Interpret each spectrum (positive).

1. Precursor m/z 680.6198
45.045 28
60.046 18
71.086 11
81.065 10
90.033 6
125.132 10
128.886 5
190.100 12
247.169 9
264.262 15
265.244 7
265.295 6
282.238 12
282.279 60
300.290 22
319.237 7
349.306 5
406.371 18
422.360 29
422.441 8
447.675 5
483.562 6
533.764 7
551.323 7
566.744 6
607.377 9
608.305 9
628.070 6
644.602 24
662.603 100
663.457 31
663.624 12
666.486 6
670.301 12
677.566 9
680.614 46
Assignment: Ion C42H82NO5+, likely [M+H]+ of C42H81NO5; structure open. It comes off at 6.6 min.
Annotated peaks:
71.086 = C5H11+
90.033 = C6H4N+
125.132 = C9H17+
247.169 = C16H23O2+
282.279 = C18H36NO+
300.290 = C18H38NO2+
422.360 = C26H48NO3+
662.603 = C42H80NO4+ loss of H2O
680.614 = C42H82NO5+ (precursor)

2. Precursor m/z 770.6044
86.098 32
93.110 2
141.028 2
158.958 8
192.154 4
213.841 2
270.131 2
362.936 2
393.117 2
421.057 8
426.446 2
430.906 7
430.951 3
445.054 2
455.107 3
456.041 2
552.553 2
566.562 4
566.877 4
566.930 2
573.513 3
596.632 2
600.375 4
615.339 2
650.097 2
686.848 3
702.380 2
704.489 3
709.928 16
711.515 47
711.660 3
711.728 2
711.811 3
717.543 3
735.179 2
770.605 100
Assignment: Ion formula probably C42H86NNaO7P+. This ion alone may not settle the call. It comes off at 6.6 min.

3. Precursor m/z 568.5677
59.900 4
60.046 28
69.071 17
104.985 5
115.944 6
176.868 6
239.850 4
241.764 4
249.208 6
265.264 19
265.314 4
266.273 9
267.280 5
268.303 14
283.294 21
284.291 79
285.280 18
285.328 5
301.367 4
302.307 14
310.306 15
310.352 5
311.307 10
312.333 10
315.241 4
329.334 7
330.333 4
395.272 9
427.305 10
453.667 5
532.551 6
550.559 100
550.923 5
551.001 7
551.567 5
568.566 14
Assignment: The ion is C36H74NO3+. It comes off at 6.7 min.

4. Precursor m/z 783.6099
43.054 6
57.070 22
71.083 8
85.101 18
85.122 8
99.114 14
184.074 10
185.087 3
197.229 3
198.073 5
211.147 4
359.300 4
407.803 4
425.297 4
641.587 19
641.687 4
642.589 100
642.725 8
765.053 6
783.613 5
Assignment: Ion formula probably C45H85NO7P+. What was isolated is the M+1 isotope of that ion. It comes off at 6.7 min.

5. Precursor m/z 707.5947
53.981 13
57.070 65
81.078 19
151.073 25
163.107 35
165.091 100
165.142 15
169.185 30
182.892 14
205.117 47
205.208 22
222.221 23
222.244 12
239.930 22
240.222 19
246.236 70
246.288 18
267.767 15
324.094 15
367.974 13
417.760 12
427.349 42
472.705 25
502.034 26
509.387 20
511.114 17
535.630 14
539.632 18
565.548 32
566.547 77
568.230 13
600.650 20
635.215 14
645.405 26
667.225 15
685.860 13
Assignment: Small ions: 163.107 C6H15N2O3+, 57.070 C4H9+. It comes off at 6.8 min.

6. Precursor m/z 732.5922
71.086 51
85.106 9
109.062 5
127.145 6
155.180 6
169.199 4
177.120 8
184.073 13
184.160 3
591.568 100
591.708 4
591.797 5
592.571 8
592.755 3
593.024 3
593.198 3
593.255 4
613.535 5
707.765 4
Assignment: Ion formula probably C41H83NO7P+. It comes off at 6.9 min.
Annotated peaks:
71.086 = C5H11+
184.073 = C5H15NO4P+
591.568 = C39H75O3+

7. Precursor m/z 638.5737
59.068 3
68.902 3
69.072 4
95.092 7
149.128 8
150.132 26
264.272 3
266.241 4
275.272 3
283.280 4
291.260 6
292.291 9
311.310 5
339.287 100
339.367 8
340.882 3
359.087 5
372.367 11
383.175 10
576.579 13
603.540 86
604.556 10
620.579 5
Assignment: Ion C39H76NO5+, likely [M+NH4]+ of C39H72O5; structure open. It comes off at 7.1 min.

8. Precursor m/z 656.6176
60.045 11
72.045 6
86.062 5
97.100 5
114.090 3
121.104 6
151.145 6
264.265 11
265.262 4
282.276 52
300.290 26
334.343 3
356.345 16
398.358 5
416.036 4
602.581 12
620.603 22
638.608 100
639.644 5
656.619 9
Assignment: Ion formula probably C40H82NO5+. A better scan would help confirm this. It comes off at 7.1 min.
Annotated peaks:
72.045 = C3H6NO+
97.100 = C7H13+
300.290 = C18H38NO2+
638.608 = C40H80NO4+ loss of H2O
656.619 = C40H82NO5+ (precursor)

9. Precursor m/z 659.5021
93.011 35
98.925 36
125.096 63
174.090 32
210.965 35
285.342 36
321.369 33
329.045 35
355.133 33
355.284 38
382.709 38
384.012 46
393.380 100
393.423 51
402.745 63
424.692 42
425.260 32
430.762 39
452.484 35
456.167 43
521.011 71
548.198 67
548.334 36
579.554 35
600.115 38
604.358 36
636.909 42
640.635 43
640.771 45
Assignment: Ion formula probably C39H72KO5+. This ion alone may not settle the call. Some main peaks are unassigned, so the spectrum may be mixed. It comes off at 7.1 min.

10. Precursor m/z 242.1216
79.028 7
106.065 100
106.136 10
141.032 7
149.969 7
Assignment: Ion C12H20NO2S+, likely [M+H]+ of C12H19NO2S; structure open. It comes off at 7.2 min.
Annotated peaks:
106.065 = C7H8N+

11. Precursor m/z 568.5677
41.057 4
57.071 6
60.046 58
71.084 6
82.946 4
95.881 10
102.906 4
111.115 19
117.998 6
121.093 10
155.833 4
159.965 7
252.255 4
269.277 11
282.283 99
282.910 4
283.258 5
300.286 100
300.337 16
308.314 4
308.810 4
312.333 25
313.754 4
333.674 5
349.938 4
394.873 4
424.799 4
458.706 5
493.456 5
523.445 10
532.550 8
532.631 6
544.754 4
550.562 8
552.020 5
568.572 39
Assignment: The ion is C36H74NO3+. Some main peaks are unassigned, so the spectrum may be mixed. It comes off at 7.3 min.

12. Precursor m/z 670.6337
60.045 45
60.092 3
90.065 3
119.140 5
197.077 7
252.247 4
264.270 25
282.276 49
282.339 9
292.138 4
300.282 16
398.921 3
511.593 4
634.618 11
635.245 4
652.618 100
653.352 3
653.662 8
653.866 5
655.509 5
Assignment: Ion formula probably C41H84NO5+. It comes off at 7.5 min.

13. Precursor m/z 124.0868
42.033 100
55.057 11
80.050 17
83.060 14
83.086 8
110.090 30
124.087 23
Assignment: Ion C6H10N3+, likely [M+H]+ of C6H9N3; structure open. It comes off at 7.5 min.
Ranked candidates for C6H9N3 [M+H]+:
2,4,6-trimethyl-1,3,5-triazine, Cc1nc(C)nc(C)n1, p=0.35
not listed, p=0.65
Annotated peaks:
42.033 = C2H4N+ loss of C4H6N2
80.050 = C5H6N+ loss of CH4N2
83.060 = C4H7N2+ loss of C2H3N
124.087 = C6H10N3+ (precursor)

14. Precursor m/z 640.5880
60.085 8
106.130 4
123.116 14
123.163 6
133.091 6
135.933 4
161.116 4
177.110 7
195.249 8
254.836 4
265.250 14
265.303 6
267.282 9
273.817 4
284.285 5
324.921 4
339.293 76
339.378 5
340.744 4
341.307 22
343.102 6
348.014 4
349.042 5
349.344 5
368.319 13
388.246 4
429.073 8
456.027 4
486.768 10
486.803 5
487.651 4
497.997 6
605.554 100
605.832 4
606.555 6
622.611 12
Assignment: The ion is C39H78NO5+. It comes off at 7.7 min.

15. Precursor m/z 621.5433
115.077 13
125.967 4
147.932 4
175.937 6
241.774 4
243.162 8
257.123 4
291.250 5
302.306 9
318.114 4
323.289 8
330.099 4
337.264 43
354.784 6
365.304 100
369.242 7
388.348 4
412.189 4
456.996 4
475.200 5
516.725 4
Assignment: Ion formula probably C39H73O5+. It comes off at 7.7 min.
Annotated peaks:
365.304 = C23H41O3+

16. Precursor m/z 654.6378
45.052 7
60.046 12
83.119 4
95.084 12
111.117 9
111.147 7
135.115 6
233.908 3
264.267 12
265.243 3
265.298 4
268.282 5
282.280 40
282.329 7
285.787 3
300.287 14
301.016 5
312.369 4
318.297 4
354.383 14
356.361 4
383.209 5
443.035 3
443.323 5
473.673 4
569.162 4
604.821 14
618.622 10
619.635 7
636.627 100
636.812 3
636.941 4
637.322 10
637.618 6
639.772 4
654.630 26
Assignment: A weak lead: Cer 41:0;O3, C41H83NO4, [M+H]+. A better scan would help confirm this. It comes off at 7.7 min.
Annotated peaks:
95.084 = C7H11+
111.117 = C8H15+
135.115 = C10H15+
264.267 = C18H34N+
300.287 = C18H38NO2+
636.627 = C41H82NO3+ loss of H2O
654.630 = C41H84NO4+ (precursor)

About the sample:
Sample origin: Canis lupus familiaris
Study design: Primary metabolites were profiled in dog gastrointestinal tract contents from four sites: duodenum, ileum, colon and rectum. Samples came from six dogs euthanized for unrelated reasons.
Method: LC-QTOF CSH column, positive mode, MS/MS
Material: ileum contents (pooled)
Project: Metabolomics Workbench ST000328 - GNPS - Primary metabolites at different points along dog gastrointestinal tract (CSH chromatography)
